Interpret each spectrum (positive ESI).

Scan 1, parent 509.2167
**other peaks (≤ 25 %)** 509.2159 [precursor]; 507.3023; 507.2623; 507.2297; 503.2597; 493.2710; 489.2400; 488.3377; 460.2524; 430.2670; 429.2041 [C23H34NaO4S+ loss of CH4O4]; 413.2598; 412.2538; 412.1975; 376.1400; 365.2086; 360.2097; 271.1750; 201.1695; 171.1235
**main peaks (> 25 %)** 429.2619 [C24H38NaO5+ loss of SO3]; 411.2505 [C24H36NaO4+ loss of H2O4S]
ID: Best ion formula, uncertain: C24H38NaO8S+. A better scan would help confirm this. Estimated probability 0.84. Elutes at 282 s.

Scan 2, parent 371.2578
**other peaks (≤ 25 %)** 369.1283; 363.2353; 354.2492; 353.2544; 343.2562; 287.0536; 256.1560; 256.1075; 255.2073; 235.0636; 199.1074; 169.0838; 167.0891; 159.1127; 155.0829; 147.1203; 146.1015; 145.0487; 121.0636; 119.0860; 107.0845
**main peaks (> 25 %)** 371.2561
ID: Best ion formula, uncertain: C24H35O3+. A better scan would help confirm this. Elutes at 283 s.

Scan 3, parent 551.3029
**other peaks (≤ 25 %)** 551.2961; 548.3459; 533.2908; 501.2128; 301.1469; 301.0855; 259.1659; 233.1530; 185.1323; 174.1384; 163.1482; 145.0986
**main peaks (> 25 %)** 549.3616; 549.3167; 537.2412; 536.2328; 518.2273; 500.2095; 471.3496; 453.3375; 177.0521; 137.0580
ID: Best ion formula, uncertain: C30H44N2NaO6+. This ion alone may not settle the call. Some main peaks are unassigned, so the spectrum may be mixed. Elutes at 277 s.

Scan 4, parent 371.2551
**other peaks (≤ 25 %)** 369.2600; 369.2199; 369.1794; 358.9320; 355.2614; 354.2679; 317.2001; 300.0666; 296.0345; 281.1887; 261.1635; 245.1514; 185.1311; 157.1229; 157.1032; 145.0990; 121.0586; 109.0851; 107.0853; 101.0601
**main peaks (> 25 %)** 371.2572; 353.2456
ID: Best ion formula, uncertain: C24H35O3+. Elutes at 282 s.

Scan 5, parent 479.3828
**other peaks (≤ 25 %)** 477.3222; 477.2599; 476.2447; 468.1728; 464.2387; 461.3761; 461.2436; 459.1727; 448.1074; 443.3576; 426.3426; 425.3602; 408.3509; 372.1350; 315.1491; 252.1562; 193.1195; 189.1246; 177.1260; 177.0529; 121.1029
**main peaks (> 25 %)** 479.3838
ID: Best ion formula, uncertain: C28H51N2O4+. A better scan would help confirm this. Elutes at 274 s.

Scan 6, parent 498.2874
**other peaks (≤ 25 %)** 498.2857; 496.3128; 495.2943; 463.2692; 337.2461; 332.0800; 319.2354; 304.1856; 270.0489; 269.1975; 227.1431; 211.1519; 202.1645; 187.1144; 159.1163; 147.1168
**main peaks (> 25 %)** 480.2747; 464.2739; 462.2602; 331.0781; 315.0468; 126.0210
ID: Best ion formula, uncertain: C26H44NO6S+. Elutes at 282 s.

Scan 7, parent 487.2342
**other peaks (≤ 25 %)** 485.3234; 485.2849; 485.2125; 484.2950; 469.3338; 468.2845; 467.2817; 390.2599; 389.2709; 373.2566; 372.2589; 354.2468; 353.2451; 335.2344; 259.1689; 252.1825; 231.1700; 215.1429; 211.1471; 145.0999; 130.0791
**main peaks (> 25 %)** 371.2571 [C21H39O3S+]
ID: Best ion formula, uncertain: C24H39O8S+. A better scan would help confirm this. Estimated probability 0.82. Elutes at 283 s.

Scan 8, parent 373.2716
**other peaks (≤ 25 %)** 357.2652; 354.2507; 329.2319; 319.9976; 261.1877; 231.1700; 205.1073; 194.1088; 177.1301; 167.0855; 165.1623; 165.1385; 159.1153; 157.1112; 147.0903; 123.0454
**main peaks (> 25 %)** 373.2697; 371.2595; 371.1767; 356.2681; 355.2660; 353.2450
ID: Fragments with one fitting formula: 165.1385 C10H17N2+. Elutes at 276 s.

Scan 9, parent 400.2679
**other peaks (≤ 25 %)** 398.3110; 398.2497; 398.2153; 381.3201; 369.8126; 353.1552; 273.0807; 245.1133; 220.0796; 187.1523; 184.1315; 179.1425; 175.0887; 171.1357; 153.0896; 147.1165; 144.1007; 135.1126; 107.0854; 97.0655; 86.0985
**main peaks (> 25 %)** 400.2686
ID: Best ion formula, uncertain: C21H38NO6+. A better scan would help confirm this. Elutes at 265 s.

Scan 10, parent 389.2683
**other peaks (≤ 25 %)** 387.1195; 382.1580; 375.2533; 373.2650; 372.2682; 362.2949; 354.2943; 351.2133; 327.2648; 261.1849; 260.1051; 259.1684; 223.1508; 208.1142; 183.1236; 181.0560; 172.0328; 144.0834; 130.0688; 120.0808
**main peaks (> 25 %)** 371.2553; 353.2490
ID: Mass differences fit H2O to 371.2553, 2 H2O to 353.2490. Fragments with one fitting formula: 120.0808 C8H10N+. Elutes at 283 s.

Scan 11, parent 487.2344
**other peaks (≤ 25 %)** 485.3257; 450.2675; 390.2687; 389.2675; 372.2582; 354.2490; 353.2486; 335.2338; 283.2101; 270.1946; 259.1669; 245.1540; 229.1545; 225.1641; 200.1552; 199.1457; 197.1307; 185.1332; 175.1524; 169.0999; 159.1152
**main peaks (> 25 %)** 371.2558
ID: Best ion formula, uncertain: C24H39O8S+. A better scan would help confirm this. Some main peaks are unassigned, so the spectrum may be mixed. Elutes at 281 s.

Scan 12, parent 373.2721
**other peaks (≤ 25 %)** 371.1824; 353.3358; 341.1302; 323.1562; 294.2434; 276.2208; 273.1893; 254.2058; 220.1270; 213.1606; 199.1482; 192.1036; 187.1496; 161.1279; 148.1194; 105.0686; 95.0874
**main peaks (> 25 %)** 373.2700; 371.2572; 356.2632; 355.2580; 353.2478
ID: Best ion formula, uncertain: C24H37O3+. Elutes at 273 s.

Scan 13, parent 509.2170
**other peaks (≤ 25 %)** 509.2116 [precursor]; 507.2973; 506.2820; 502.9194; 472.3329; 430.2621; 413.2654 [C24H38NaO4+ loss of O4S]; 412.7378; 399.4136; 373.2673 [C22H38NaO3+]; 358.1351; 236.1071; 210.0617; 173.1313 [C13H17+]; 152.0521; 149.1350; 145.0995 [C11H13+]; 137.0655; 129.1042
**main peaks (> 25 %)** 429.2632; 412.2549; 411.2505 [C24H36NaO4+ loss of H2O4S]
ID: C24H38NaO8S+; most likely C24H38O8S as [M+Na]+. No structure assigned. Likely class: Steroids and steroid derivatives. Estimated probability 0.75. Elutes at 284 s.

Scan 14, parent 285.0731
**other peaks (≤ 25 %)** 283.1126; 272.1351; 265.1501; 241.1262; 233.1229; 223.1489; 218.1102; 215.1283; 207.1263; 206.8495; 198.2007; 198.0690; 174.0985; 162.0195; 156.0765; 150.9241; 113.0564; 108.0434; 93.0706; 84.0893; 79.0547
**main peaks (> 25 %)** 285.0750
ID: Best ion formula, uncertain: C16H13O5+. A better scan would help confirm this. Elutes at 274 s.

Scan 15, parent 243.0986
**other peaks (≤ 25 %)** 229.0664; 225.0785; 218.9856; 208.0682; 142.0222; 124.0378; 107.0517
**main peaks (> 25 %)** 243.0990 [precursor]; 133.0645 [C9H9O+]; 123.0455
ID: C15H15O3+; most likely C15H14O3 as [M+H]+. No structure assigned. A better scan would help confirm this. Estimated probability 0.71. Elutes at 269 s.
Structure candidates for C15H14O3 [M+H]+, most likely first: Equol, Oc1ccc(C2COc3cc(O)ccc3C2)cc1, p=17%; 2-(2-hydroxyphenyl)-3,4-dihydro-2H-chromen-7-ol, Oc1ccc2c(c1)OC(c1ccccc1O)CC2, p=3%; other, p=80%

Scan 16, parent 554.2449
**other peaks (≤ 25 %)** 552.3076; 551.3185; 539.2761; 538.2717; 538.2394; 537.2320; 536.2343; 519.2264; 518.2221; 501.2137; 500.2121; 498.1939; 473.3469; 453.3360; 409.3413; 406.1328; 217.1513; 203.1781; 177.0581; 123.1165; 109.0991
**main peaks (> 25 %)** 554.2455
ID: Mass differences fit H2O to 536.2343, 2 H2O to 518.2221, 3 H2O to 500.2121. Candidate ion formulas, none certain: C23H40NO14+ (59% of fragment height). If right, neutral C23H39NO14, [M+H]+. If C23H40NO14+: peaks explained: 536.2343 C23H38NO13+, 518.2221 C23H36NO12+, 500.2121 C23H34NO11+, 406.1328 C16H24NO11+, 203.1781 C15H23+, 123.1165 C9H15+, 109.0991 C8H13+. Elutes at 279 s.

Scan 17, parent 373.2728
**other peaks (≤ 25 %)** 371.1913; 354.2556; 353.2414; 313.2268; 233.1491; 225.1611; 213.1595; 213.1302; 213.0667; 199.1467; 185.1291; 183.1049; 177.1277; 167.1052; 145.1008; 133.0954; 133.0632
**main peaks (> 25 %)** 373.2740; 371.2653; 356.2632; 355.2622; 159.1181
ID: Best ion formula, uncertain: C24H37O3+. Some main peaks are unassigned, so the spectrum may be mixed. Elutes at 275 s.

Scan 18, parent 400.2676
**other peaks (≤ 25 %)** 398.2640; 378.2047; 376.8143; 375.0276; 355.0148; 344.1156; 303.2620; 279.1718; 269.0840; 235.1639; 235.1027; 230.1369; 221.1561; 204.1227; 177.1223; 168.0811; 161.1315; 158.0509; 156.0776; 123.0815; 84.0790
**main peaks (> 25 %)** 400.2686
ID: Best ion formula, uncertain: C21H38NO6+. A better scan would help confirm this. Elutes at 281 s.

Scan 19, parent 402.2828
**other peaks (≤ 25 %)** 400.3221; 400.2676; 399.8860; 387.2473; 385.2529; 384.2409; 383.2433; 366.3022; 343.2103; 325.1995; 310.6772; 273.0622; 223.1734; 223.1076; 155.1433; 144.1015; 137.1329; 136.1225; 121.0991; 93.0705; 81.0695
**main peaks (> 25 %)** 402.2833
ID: Composition C21H40NO6+; not identified further. A better scan would help confirm this. Elutes at 284 s.

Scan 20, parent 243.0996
**other peaks (≤ 25 %)** 241.0435; 240.1109; 232.9748; 231.0913; 226.1202; 223.0471; 222.0708; 210.1481; 207.0925; 191.0156; 187.0939; 177.0581; 157.0707; 149.0576 [C9H9O2+ loss of C6H6O]; 138.0257; 134.0636; 124.0458; 115.9802
**main peaks (> 25 %)** 243.1010 [precursor]; 133.0640 [C9H9O+]; 123.0434 [C7H7O2+]; 107.0490 [C7H7O+]
ID: C15H15O3+; most likely C15H14O3 as [M+H]+. No structure assigned. A better scan would help confirm this. Estimated probability 0.78. Elutes at 268 s.
Structure candidates for C15H14O3 [M+H]+, most likely first: Equol, Oc1ccc(C2COc3cc(O)ccc3C2)cc1, p=14%; 3-(3-hydroxyphenyl)-3,4-dihydro-2H-1-benzopyran-7-ol, Oc1cccc(C2COc3cc(O)ccc3C2)c1, p=3%; other, p=83%

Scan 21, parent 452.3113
**other peaks (≤ 25 %)** 450.2912; 408.3042; 407.3077; 406.3022 [C23H40N3O3+ loss of CH2O2]; 389.2854; 376.2245; 328.1416; 325.1074; 293.2086 [C18H29O3+]; 293.1541; 283.0937; 271.0527; 227.1340; 176.9278; 156.0754 [C6H10N3O2+]; 144.1015 [C7H14NO2+]; 138.0884; 130.0563; 112.0856 [C5H10N3+]; 111.0731; 110.0711 [C5H8N3+]
**main peaks (> 25 %)** 452.3112 [precursor]
ID: C24H42N3O5+; most likely C24H41N3O5 as [M+H]+. No structure assigned. Likely class: Carboxylic acids and derivatives. A better scan would help confirm this. Estimated probability 0.84. Elutes at 266 s.
Structure candidates for C24H41N3O5 [M+H]+, most likely first: O=C(O)CCCCCCCCCCCCCCCCC(=O)NC(Cc1cnc[nH]1)C(=O)O (in silico), p=10%; O=C(CCCCCCCC1OC1CCCCCCCCO)NC(Cc1cnc[nH]1)C(=O)O (in silico), p=3%; other, p=87%

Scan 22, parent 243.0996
**other peaks (≤ 25 %)** 219.1610; 214.8951; 212.1498; 206.1506; 203.1062; 199.0783; 187.0643; 161.0966 [C11H13O+ loss of C4H2O2]; 149.0574 [C9H9O2+ from *C1COc2cc(O)ccc2C1]; 135.0457; 134.0681; 124.0442; 121.0610; 115.0542 [C9H7+]; 110.9754; 108.0468; 105.0716; 88.0384
**main peaks (> 25 %)** 243.0995 [precursor]; 133.0652 [C9H9O+]; 123.0435 [C7H7O2+]; 107.0491 [C7H7O+ hydroxybenzyl]
ID: Likely Equol, Oc1ccc(C2COc3cc(O)ccc3C2)cc1 (C15H14O3, [M+H]+). Likely class: Isoflavonoids. Estimated probability 0.87. Elutes at 267 s.
Structure candidates for C15H14O3 [M+H]+, most likely first: Equol, Oc1ccc(C2COc3cc(O)ccc3C2)cc1, p=87%; other, p=13%

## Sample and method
Sample origin: Mus musculus
Mass spectrometer: maXis
Preparation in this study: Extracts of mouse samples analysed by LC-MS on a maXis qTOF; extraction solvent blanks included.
Title: Steatohepatitis progresses to cancer via immunosuppression of HCC
Keywords: HCC, NAFLD, NASH
